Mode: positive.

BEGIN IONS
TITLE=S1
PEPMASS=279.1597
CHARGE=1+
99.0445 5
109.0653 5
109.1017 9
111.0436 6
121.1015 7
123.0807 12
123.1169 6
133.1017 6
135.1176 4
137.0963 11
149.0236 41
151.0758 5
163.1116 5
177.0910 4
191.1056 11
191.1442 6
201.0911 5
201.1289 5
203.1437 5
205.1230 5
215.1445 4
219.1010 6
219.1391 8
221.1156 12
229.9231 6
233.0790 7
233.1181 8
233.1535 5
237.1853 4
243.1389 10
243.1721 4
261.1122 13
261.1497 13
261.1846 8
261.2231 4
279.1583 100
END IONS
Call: Ion C16H23O4+, likely [M+H]+ of C16H22O4; structure open. Confidence 0.86. Eluted at 0.1 min.
Assigned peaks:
- 99.0445 C5H7O2+ loss of C11H16O2
- 109.0653 C7H9O+ loss of C9H14O3
- 109.1017 C8H13+ loss of C8H10O4
- 111.0436 C6H7O2+ loss of C10H16O2
- 121.1015 C9H13+ loss of C7H10O4
- 123.0807 C8H11O+ loss of C8H12O3
- 123.1169 C9H15+ loss of C7H8O4
- 133.1017 C10H13+ loss of C6H10O4
- 135.1176 C10H15+ loss of C6H8O4
- 137.0963 C9H13O+ loss of C7H10O3
- 149.0236 C8H5O3+ loss of C8H18O
- 151.0758 C9H11O2+ loss of C7H12O2
- 163.1116 C11H15O+ loss of C5H8O3
- 177.0910 C11H13O2+ loss of C5H10O2
- 191.1442 C13H19O+ loss of C3H4O3
- 201.0911 C13H13O2+ loss of C3H10O2
- 201.1289 C14H17O+ loss of C2H6O3
- 203.1437 C14H19O+ loss of C2H4O3
- 205.1230 C13H17O2+ loss of C3H6O2
- 215.1445 C15H19O+ loss of CH2O2 + H2O
- 219.1391 C14H19O2+ loss of C2H4O2
- 233.1181 C14H17O3+ loss of C2H6O
- 233.1535 C15H21O2+ loss of CH2O2
- 243.1389 C16H19O2+ loss of 2 H2O
- 261.1497 C16H21O3+ loss of H2O
- 279.1583 precursor
Candidates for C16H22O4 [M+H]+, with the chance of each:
- Dibutyl phthalate, CCCCOC(=O)c1ccccc1C(=O)OCCCC 15%
- other 85%

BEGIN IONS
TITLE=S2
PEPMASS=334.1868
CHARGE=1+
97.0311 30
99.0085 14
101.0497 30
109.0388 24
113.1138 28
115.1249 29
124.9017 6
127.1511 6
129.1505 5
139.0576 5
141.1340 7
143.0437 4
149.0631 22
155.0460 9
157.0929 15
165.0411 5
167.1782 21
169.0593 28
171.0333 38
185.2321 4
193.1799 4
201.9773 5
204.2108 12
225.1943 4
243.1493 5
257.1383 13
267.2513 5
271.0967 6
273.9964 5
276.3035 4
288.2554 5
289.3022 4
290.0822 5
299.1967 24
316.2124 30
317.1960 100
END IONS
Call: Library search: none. Formula: undetermined. Fragments with one fitting formula: 165.0411 C6H5N4O2+, 155.0460 C6H7N2O3+, 99.0085 C4H3O3+. Eluted at 0.3 min.

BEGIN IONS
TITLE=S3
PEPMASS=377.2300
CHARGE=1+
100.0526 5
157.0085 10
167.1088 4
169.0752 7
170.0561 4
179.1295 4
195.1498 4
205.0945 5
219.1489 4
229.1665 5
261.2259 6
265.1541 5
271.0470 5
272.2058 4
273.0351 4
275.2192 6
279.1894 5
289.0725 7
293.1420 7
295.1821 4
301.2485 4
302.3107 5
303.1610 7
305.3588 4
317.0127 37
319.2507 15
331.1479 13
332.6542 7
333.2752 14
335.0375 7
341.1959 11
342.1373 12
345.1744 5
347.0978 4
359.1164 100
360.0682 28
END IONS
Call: Tentative composition C20H34NaO5+. This scan alone may not settle the call. Much of the strong signal is not assigned to this ion. Eluted at 0.6 min.

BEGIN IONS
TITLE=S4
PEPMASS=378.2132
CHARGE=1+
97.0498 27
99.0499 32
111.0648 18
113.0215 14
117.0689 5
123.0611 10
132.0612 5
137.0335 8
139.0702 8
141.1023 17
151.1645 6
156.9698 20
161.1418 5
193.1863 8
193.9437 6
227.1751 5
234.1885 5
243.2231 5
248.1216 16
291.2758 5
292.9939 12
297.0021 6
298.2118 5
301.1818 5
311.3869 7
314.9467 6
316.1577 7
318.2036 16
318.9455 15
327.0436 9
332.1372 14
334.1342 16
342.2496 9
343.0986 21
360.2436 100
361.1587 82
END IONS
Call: Tentative composition C17H32NO8+. This scan alone may not settle the call. Much of the strong signal is not assigned to this ion. Eluted at 0.8 min.

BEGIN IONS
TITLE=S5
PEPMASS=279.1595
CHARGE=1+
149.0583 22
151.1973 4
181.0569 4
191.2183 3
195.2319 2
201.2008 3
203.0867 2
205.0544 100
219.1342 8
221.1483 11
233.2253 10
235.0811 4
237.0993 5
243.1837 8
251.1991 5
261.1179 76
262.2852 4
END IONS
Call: The ion is C16H23O4+. This scan alone may not settle the call. Much of the strong signal is not assigned to this ion. Eluted at 0.8 min.

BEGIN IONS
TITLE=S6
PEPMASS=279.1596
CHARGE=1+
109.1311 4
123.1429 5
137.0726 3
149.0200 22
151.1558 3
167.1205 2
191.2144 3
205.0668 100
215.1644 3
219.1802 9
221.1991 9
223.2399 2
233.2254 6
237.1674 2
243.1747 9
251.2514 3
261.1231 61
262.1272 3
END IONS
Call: Tentative composition C16H23O4+. Much of the strong signal is not assigned to this ion. Eluted at 1.2 min.

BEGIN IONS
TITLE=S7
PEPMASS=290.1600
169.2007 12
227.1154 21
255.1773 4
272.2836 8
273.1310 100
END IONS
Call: The ion is C13H24NO6+. This scan alone may not settle the call. Eluted at 1.2 min.

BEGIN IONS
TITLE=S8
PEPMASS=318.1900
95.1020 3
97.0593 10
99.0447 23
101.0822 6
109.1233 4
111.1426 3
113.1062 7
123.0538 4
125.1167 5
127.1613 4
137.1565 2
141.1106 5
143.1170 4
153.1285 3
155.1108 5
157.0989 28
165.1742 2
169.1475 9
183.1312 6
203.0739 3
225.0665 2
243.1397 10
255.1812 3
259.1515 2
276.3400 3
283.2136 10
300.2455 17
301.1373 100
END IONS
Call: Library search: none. Formula: undetermined. Fragments with one fitting formula: 101.0822 C3H9N4+, 99.0447 C5H7O2+. Eluted at 1.4 min.

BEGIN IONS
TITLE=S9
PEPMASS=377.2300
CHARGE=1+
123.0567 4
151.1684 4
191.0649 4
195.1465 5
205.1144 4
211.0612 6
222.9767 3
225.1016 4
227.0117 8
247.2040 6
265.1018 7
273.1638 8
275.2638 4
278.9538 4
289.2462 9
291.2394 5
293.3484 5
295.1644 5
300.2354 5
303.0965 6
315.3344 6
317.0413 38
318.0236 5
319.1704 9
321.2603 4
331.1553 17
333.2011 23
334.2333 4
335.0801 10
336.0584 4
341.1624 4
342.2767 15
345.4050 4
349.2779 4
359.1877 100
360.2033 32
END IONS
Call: Tentative composition C20H34NaO5+. This scan alone may not settle the call. Eluted at 1.4 min.

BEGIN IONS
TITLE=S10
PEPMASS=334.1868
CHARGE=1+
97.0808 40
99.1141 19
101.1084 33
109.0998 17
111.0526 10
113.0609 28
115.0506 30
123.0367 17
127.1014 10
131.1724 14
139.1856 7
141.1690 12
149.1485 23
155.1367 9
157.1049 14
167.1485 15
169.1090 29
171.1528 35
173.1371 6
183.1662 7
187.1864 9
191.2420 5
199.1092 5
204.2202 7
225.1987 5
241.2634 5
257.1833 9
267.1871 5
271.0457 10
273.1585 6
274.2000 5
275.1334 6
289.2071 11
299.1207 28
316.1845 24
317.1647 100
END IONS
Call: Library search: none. Formula: undetermined. Fragments with one fitting formula: 169.1090 C7H13N4O+, 115.0506 C4H7N2O2+. Eluted at 1.7 min.

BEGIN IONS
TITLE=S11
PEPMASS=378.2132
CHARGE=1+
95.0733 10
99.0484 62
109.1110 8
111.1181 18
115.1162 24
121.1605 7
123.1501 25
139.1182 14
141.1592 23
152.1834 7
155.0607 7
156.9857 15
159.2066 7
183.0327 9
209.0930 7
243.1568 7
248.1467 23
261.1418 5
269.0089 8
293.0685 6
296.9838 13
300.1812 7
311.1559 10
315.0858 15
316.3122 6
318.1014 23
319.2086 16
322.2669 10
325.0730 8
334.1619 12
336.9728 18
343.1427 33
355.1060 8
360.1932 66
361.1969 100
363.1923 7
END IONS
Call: Tentative composition C18H28N5O4+. This scan alone may not settle the call. Much of the strong signal is not assigned to this ion. Eluted at 1.8 min.

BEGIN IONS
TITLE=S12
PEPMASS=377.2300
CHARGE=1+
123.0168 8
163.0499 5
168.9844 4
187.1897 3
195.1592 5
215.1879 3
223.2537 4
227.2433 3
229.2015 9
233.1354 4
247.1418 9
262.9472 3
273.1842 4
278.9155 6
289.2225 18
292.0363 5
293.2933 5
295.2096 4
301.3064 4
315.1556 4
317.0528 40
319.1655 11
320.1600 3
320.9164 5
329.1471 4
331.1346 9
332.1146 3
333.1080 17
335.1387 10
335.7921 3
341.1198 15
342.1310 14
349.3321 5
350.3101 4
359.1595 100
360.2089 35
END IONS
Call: Tentative composition C20H34NaO5+. This scan alone may not settle the call. Much of the strong signal is not assigned to this ion. Eluted at 1.8 min.

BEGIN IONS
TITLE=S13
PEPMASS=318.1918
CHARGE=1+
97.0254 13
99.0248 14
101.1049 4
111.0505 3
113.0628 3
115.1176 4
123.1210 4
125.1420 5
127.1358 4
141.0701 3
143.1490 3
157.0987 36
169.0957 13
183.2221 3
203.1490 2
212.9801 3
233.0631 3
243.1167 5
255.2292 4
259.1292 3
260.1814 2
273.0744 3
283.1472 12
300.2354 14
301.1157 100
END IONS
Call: The ion is C15H28NO6+. This scan alone may not settle the call. Much of the strong signal is not assigned to this ion. Eluted at 2.0 min.

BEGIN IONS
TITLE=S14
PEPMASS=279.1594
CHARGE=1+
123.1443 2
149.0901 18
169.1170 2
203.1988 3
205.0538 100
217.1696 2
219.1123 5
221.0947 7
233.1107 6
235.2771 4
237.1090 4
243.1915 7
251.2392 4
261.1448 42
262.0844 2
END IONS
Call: The ion is C16H23O4+. This scan alone may not settle the call. Much of the strong signal is not assigned to this ion. Eluted at 2.0 min.

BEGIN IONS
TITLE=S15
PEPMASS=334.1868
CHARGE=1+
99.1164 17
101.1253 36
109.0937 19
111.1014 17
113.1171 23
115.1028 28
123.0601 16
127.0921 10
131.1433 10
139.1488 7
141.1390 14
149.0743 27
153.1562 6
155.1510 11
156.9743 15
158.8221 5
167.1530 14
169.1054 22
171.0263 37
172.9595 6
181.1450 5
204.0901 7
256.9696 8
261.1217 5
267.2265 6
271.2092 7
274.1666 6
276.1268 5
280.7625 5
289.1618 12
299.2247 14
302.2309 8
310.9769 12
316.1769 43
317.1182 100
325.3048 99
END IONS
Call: The ion is C15H28NO7+. This scan alone may not settle the call. Much of the strong signal is not assigned to this ion. Eluted at 2.1 min.

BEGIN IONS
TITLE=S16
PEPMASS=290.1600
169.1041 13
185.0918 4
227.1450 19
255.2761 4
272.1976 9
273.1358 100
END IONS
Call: The ion is C13H24NO6+. This scan alone may not settle the call. Eluted at 2.2 min.

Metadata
Mass spectrometer: LTQ Velos ETD
Run type: pooled QC
Method: LC-MS/MS lipidomics, positive mode
Dataset: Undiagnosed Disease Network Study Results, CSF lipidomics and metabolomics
